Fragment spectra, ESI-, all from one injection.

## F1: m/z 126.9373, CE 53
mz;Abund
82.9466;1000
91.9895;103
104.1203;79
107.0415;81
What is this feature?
Reads as inorganic or metal-containing ion. It comes off at 27.8 min.

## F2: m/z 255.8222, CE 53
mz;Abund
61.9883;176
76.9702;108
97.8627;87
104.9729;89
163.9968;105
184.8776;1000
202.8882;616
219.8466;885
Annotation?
Reads as inorganic or metal-containing ion. It comes off at 27.8 min.

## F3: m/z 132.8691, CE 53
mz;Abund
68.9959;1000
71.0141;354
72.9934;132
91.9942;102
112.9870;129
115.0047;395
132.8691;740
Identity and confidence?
Not annotated. The spectrum may be mixed. It comes off at 28.2 min.

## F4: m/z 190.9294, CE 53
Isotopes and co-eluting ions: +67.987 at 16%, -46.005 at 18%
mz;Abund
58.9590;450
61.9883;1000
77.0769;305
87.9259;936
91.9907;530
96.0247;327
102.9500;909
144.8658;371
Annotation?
Reads as inorganic or metal-containing ion. It comes off at 27.8 min.

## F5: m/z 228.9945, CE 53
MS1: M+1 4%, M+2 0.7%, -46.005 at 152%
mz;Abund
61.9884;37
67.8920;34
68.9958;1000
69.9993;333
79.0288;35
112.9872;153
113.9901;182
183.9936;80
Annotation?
Composition C4H3F6O4-; not identified further. Class: Organooxygen compounds. This scan alone may not settle the call. It comes off at 28.3 min.
Assigned peaks: 68.9958 CF3-

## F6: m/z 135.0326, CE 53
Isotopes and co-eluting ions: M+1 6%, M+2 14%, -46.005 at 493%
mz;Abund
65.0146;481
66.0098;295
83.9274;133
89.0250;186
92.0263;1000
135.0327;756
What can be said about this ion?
Mass differences fit HNCO to 92.0263. It comes off at 28.1 min.

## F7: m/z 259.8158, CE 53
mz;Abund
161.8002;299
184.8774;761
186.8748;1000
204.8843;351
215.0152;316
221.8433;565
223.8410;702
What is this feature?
Reads as inorganic or metal-containing ion. It comes off at 28.1 min.

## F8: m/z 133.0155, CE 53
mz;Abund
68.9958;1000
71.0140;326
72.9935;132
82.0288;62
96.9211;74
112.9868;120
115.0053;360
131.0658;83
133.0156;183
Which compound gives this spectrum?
Tentative composition C5HN4O-. This scan alone may not settle the call. The spectrum may be mixed. It comes off at 28.0 min.

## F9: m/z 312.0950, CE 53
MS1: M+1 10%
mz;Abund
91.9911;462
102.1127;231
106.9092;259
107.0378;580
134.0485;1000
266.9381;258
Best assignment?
[M+HCOO]- of C10H13N5O4; best candidate, uncertain: Adenosine, Nc1ncnc2c1ncn2C1OC(CO)C(O)C1O. It comes off at 27.5 min.
Structure candidates for C10H13N5O4 [M+HCOO]-, most likely first: 0.66 Adenosine, Nc1ncnc2c1ncn2C1OC(CO)C(O)C1O | 0.34 none of these
Assigned peaks: 107.0378 C6H5NO-• | 134.0485 C7H6N2O-•

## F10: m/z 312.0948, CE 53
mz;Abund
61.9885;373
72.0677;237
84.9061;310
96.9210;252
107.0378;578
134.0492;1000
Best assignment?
Tentative composition C11H14N5O6-. It comes off at 27.9 min.
Assigned peaks: 107.0378 C6H5NO-• | 134.0492 C7H6N2O-•

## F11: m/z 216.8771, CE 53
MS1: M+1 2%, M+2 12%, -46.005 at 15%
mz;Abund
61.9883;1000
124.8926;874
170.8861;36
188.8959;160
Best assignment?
Reads as inorganic or metal-containing ion. It comes off at 27.5 min.

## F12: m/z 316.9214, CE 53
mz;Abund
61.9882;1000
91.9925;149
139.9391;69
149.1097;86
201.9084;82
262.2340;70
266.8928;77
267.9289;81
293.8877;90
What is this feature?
Tentative composition C7H8ClO6P2S-. This scan alone may not settle the call. Some main peaks are unassigned, so the spectrum may be mixed. It comes off at 27.8 min.

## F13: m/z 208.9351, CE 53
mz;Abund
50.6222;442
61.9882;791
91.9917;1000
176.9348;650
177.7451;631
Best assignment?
Reads as inorganic or metal-containing ion. This scan alone may not settle the call. It comes off at 27.5 min.

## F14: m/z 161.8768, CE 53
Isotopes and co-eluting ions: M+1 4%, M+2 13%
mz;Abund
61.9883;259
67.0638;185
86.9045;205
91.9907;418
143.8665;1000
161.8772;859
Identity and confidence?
Reads as inorganic or metal-containing ion. This scan alone may not settle the call. It comes off at 27.9 min.

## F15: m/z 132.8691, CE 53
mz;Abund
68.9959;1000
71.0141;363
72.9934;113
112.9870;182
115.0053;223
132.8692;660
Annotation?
Not annotated. The spectrum may be mixed. It comes off at 27.8 min.

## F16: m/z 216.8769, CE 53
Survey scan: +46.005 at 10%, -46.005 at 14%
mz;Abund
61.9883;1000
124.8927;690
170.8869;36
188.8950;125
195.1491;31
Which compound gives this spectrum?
Reads as inorganic or metal-containing ion. It comes off at 27.9 min.

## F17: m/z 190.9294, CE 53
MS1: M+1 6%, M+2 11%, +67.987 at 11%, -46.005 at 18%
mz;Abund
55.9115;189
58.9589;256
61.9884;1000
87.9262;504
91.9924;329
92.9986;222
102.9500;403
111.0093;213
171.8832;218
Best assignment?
Reads as inorganic or metal-containing ion. This scan alone may not settle the call. It comes off at 28.2 min.

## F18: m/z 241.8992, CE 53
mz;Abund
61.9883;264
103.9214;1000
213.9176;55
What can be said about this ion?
Reads as inorganic or metal-containing ion. It comes off at 27.5 min.

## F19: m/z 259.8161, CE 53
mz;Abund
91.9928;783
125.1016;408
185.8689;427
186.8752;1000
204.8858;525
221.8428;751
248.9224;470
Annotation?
Reads as inorganic or metal-containing ion. It comes off at 27.5 min.

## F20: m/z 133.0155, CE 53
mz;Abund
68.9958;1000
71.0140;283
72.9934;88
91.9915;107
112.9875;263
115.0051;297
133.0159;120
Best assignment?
Tentative composition C5HN4O-. This scan alone may not settle the call. Some main peaks are unassigned, so the spectrum may be mixed. The spectrum may be mixed. It comes off at 27.6 min.

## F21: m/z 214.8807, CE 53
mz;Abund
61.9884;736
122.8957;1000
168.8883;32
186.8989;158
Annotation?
Reads as inorganic or metal-containing ion. It comes off at 27.8 min.

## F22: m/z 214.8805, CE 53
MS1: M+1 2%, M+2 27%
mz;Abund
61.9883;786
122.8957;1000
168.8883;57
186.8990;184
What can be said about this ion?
Reads as inorganic or metal-containing ion. It comes off at 28.2 min.

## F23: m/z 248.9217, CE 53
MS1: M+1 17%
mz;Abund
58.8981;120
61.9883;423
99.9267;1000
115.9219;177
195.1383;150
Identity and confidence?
Reads as inorganic or metal-containing ion. This scan alone may not settle the call. It comes off at 28.1 min.

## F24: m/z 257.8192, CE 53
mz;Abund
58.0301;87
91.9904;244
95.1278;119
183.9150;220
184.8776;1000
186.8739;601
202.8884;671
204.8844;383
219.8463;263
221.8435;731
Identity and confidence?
Reads as inorganic or metal-containing ion. It comes off at 27.9 min.

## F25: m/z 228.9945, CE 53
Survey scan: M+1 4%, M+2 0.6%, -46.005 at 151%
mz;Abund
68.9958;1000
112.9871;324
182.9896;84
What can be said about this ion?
Composition C4H3F6O4-; not identified further. Class: Organooxygen compounds. It comes off at 27.8 min.
Assigned peaks: 68.9958 CF3- | 182.9896 C3HF6O2- (CH2O2 lost)

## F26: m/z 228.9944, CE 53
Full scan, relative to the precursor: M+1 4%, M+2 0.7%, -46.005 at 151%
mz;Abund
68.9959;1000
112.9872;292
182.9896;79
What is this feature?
Tentative composition C4H3F6O4-. It comes off at 28.2 min.
Assigned peaks: 68.9959 CF3- | 182.9896 C3HF6O2- (CH2O2 lost)

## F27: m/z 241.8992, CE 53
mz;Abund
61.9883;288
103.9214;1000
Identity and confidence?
Reads as inorganic or metal-containing ion. It comes off at 27.9 min.

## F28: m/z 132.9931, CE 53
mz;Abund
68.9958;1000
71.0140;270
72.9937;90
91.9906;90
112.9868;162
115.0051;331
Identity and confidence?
Fragments with one fitting formula: 71.0140 C3H3O2-. The spectrum may be mixed. It comes off at 27.9 min.

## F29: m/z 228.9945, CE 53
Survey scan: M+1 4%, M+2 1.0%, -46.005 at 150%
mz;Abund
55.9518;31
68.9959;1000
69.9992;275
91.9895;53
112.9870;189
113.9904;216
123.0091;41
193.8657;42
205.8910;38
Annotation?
Composition C4H3F6O4-; not identified further. Class: Organooxygen compounds. This scan alone may not settle the call. It comes off at 27.8 min.
Assigned peaks: 68.9959 CF3-

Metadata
Organism: Mus musculus
Mass spectrometer: Thermo Q Exactive Orbitrap
Sample: material: duodenum intestinal content; time: 4 h after injection; treatment: vehicle (saline); sample source: Intestinal content; treatment group: Vehicle
Study: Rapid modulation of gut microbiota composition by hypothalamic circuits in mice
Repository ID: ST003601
